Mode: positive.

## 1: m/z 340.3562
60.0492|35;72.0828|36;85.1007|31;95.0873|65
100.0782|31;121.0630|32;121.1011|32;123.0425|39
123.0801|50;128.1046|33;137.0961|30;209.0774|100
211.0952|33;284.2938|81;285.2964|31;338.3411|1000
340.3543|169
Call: Best ion formula, uncertain: C22H46NO+. A better scan would help confirm this. Retention time: 9.6 min.

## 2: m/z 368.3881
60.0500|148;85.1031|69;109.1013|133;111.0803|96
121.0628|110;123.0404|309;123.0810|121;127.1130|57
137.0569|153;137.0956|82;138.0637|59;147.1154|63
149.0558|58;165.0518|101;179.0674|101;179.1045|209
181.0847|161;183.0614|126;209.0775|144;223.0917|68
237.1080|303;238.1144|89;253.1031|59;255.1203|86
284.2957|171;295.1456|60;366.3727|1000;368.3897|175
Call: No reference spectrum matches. No formula scored well. Small ions: 137.0956 C9H13O+, 111.0803 C7H11O+, 109.1013 C8H13+. Retention time: 10.0 min.

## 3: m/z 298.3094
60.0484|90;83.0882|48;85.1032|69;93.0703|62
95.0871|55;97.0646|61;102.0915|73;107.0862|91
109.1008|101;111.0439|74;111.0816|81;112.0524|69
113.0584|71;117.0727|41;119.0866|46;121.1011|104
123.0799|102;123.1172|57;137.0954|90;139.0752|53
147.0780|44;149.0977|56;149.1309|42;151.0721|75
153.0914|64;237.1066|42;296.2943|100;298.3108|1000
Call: Ion formula C19H40NO+; adduct and structure open. Retention time: 10.3 min.

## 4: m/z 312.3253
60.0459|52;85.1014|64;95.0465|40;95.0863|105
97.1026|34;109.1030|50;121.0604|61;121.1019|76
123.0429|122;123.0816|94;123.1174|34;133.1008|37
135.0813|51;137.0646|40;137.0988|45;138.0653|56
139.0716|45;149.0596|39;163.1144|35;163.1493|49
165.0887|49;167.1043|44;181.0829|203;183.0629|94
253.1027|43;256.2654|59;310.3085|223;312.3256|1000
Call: Best ion formula, uncertain: C20H42NO+. A better scan would help confirm this. Retention time: 9.5 min.

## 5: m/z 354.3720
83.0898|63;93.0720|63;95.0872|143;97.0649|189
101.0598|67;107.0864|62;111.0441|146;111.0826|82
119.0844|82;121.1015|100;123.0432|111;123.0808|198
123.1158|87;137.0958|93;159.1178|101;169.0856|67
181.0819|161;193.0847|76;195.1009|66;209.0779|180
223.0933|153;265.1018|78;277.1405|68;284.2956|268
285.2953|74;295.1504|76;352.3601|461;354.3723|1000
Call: Best ion formula, uncertain: C23H48NO+. The call may need more than this one scan. Retention time: 10.6 min.

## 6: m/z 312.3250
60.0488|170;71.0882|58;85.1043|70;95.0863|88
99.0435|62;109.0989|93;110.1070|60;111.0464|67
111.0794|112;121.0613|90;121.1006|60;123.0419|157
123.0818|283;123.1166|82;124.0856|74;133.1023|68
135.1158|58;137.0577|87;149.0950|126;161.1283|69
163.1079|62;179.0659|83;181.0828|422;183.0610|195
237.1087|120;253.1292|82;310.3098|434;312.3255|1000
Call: Best ion formula, uncertain: C20H42NO+. A better scan would help confirm this. Retention time: 10.6 min.

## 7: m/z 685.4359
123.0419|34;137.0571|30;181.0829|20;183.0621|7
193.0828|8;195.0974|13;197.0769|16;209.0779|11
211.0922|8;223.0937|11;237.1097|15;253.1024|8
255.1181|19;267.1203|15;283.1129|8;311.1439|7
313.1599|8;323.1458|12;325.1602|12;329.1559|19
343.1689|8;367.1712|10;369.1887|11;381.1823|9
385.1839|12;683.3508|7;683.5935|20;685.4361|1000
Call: Best ion formula, uncertain: C42H63NaO4P+. This ion alone may not settle the call. Retention time: 11.1 min.

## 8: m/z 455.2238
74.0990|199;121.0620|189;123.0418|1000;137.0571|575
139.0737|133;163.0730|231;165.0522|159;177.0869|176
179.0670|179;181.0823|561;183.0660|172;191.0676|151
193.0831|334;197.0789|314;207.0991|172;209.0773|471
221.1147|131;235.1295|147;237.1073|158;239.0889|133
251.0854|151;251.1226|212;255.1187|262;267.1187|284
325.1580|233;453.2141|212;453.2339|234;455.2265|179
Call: C21H36NaO9+; most likely C21H36O9 as [M+Na]+. No structure assigned. Retention time: 11.5 min.

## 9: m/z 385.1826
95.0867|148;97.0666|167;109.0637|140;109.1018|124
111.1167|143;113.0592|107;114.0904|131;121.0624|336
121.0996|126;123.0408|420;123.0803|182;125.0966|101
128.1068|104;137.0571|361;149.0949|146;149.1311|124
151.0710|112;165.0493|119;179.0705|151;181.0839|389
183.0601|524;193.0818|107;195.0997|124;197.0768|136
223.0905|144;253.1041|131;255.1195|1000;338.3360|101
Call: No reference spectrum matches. No formula scored well. Small ions: 128.1068 C7H14NO+, 123.0803 C8H11O+, 113.0592 C6H9O2+, 111.1167 C8H15+. Retention time: 10.5 min.

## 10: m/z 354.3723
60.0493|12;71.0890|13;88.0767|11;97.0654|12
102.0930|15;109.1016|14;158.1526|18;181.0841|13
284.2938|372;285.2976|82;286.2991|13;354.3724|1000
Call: [M+H]+ of C23H47NO; probably amylamine-C18:0, CCCCCCCCCCCCCCCCCC(=O)NCCCCC or a near isomer. A better scan would help confirm this. Retention time: 9.5 min.
Possible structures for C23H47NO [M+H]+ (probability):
amylamine-C18:0, CCCCCCCCCCCCCCCCCC(=O)NCCCCC 0.14
N-(3-methylbutyl)octadecanamide, CCCCCCCCCCCCCCCCCC(=O)NCCC(C)C 0.10
not listed 0.76

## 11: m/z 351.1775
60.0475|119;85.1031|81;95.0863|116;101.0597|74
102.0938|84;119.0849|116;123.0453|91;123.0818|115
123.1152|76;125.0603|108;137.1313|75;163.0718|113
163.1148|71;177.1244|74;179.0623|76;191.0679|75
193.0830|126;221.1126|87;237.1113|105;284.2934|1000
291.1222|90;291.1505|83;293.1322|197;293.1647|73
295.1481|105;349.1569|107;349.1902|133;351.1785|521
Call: Best ion formula, uncertain: C17H28NaO6+. A better scan would help confirm this. Some main peaks are unassigned, so the spectrum may be mixed. Retention time: 9.6 min.

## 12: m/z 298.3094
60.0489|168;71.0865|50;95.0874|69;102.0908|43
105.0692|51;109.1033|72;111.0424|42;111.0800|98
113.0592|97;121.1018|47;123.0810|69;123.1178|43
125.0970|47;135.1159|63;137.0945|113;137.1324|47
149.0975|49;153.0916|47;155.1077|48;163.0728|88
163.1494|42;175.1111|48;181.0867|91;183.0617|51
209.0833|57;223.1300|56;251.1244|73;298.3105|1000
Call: Best ion formula, uncertain: C19H40NO+. Retention time: 9.7 min.

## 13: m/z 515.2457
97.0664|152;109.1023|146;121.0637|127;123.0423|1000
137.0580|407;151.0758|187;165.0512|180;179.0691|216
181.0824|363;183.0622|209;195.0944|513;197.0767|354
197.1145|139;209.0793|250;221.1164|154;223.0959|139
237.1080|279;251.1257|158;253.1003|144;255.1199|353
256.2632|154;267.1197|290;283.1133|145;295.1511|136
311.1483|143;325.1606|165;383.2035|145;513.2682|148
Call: Best ion formula, uncertain: C21H35N6O9+. The call may need more than this one scan. Retention time: 10.0 min.

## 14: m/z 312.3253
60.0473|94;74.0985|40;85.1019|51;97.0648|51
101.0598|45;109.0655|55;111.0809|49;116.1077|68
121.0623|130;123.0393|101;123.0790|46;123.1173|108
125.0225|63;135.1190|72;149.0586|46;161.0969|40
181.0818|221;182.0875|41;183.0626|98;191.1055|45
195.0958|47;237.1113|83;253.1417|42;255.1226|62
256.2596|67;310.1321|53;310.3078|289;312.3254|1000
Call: Best ion formula, uncertain: C20H42NO+. A better scan would help confirm this. Retention time: 10.0 min.

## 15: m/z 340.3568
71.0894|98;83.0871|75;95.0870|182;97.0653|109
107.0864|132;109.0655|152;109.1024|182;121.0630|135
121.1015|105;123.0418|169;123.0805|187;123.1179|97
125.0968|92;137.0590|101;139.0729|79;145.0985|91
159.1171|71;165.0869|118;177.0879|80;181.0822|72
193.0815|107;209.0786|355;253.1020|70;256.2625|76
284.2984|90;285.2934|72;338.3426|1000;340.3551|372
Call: Ion formula C22H46NO+; adduct and structure open. A better scan would help confirm this. Retention time: 10.2 min.

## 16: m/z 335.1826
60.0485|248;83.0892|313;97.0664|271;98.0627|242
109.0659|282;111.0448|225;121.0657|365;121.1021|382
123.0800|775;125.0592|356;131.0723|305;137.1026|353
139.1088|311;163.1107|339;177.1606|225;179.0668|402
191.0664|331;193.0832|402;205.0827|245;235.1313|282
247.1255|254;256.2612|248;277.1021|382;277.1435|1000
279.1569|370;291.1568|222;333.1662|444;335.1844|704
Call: Best ion formula, uncertain: C19H27O5+. A better scan would help confirm this. Retention time: 9.9 min.

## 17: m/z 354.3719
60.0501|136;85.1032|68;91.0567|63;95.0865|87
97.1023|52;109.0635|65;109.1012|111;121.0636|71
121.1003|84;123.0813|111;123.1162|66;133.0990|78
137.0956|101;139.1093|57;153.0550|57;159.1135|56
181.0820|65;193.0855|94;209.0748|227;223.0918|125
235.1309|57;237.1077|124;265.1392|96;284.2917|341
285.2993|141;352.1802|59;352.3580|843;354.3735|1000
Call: Ion formula C23H48NO+; adduct and structure open. A better scan would help confirm this. Retention time: 10.0 min.

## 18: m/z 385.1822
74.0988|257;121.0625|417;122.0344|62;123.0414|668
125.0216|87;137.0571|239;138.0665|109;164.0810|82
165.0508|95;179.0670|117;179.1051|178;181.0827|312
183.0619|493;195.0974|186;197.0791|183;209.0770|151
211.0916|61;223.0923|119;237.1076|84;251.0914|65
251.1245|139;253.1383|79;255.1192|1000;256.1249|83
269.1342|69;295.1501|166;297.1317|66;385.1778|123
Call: Best ion formula, uncertain: C17H30NaO8+. Retention time: 11.5 min.

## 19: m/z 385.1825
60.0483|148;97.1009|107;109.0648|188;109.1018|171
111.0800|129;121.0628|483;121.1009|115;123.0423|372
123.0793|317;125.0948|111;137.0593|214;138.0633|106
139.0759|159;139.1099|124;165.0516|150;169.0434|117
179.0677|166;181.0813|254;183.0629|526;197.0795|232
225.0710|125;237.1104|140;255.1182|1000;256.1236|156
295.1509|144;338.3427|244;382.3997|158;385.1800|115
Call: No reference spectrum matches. No formula scored well. Small ions: 121.1009 C9H13+, 111.0800 C7H11O+, 109.0648 C7H9O+, 97.1009 C7H13+. Retention time: 9.9 min.

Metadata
Species: Homo sapiens
Acquired on: maXis
Preparation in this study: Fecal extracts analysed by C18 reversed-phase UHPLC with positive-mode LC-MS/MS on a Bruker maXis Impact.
Sample metadata: material: feces; method: C18 RP-UHPLC, positive mode, Bruker maXis Impact; time: baseline; treatment: baseline before ketone supplementation
Title: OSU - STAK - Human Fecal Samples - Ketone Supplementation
